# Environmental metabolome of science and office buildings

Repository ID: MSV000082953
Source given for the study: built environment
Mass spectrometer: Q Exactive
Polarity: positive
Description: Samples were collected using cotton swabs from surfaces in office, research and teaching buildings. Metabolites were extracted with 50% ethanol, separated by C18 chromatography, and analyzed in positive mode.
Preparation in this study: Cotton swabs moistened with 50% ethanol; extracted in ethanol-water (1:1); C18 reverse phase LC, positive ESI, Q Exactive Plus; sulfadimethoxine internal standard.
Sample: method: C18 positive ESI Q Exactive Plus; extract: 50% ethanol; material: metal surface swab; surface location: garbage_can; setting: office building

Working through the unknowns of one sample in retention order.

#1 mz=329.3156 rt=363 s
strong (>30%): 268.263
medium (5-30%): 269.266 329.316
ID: Likely N,N-dimethyl-3-(tetradecanoylamino)propan-1-amine oxide, CCCCCCCCCCCCCC(=O)NCCC[N+](C)(C)[O-] or a close isomer (C19H40N2O2, [M+H]+). Class: Fatty Acyls.
Annotated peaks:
- 329.316 C19H41N2O2+ (precursor)
- 268.263 C17H34NO+ loss of C2H7NO
Possible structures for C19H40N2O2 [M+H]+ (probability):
- N,N-dimethyl-3-(tetradecanoylamino)propan-1-amine oxide, CCCCCCCCCCCCCC(=O)NCCC[N+](C)(C)[O-], p=0.72
- something else, p=0.28

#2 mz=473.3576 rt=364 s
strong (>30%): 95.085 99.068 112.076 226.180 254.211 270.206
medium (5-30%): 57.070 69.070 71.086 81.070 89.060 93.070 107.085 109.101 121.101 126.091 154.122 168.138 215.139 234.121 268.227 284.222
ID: Best ion formula, uncertain: C25H49N2O6+. Another ion of the same compound would help confirm this.
Annotated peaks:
- 284.222 C16H30NO3+ loss of C9H19NO3
- 270.206 C15H28NO3+
- 268.227 C16H30NO2+
- 254.211 C15H28NO2+
- 226.180 C13H24NO2+
- 215.139 C10H19N2O3+
- 168.138 C10H18NO+
- 154.122 C9H16NO+
- 126.091 C7H12NO+
- 121.101 C9H13+
- 112.076 C6H10NO+
- 109.101 C8H13+
- 107.085 C8H11+
- 95.085 C7H11+
- 93.070 C7H9+
- 81.070 C6H9+
- 71.086 C5H11+
- 69.070 C5H9+
- 57.070 C4H9+

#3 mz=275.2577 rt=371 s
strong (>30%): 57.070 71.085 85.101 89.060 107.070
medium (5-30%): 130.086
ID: Likely 2-(2-dodecoxyethoxy)ethanol, CCCCCCCCCCCCOCCOCCO or a close isomer (C16H34O3, [M+H]+). Class: Organooxygen compounds.
Annotated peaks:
- 107.070 C4H11O3+ loss of C12H24
- 85.101 C6H13+ loss of C10H22O3
- 71.085 C5H11+
- 57.070 C4H9+
Possible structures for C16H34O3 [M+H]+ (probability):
- 2-(2-dodecoxyethoxy)ethanol, CCCCCCCCCCCCOCCOCCO, p=0.76
- something else, p=0.24

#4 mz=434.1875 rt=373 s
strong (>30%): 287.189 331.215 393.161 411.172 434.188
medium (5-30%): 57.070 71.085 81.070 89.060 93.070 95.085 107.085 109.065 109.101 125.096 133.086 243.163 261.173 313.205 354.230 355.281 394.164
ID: Fragments with one fitting formula: 133.086 C6H13O3+, 125.096 C8H13O+, 109.101 C8H13+, 109.065 C7H9O+, 107.085 C8H11+, 95.085 C7H11+, 93.070 C7H9+, 89.060 C4H9O2+, 81.070 C6H9+, 71.085 C5H11+, 57.070 C4H9+.

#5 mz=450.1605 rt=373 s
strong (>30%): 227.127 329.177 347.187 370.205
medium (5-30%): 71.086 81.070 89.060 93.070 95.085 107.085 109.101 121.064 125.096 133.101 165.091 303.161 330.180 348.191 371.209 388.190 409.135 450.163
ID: Best ion formula, uncertain: C18H28NO12+. This spectrum alone may not be enough to confirm it. Much of the strong signal is not assigned to this ion.

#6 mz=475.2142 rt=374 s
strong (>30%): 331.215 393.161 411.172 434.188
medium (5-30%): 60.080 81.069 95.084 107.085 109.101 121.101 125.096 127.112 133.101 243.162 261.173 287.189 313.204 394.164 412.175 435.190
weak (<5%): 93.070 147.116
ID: Fragments with one fitting formula: 133.101 C10H13+, 127.112 C8H15O+, 125.096 C8H13O+, 121.101 C9H13+, 109.101 C8H13+, 107.085 C8H11+.

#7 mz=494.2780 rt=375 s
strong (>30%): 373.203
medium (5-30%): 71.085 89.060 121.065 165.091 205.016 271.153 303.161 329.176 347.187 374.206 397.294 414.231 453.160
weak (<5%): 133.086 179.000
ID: Fragments with one fitting formula: 165.091 C10H13O2+, 121.065 C8H9O+, 89.060 C4H9O2+, 71.085 C5H11+.

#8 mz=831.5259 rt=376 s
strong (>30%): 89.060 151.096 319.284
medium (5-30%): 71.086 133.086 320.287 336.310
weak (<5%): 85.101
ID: Fragments with one fitting formula: 151.096 C6H15O4+, 133.086 C6H13O3+, 89.060 C4H9O2+, 71.086 C5H11+.
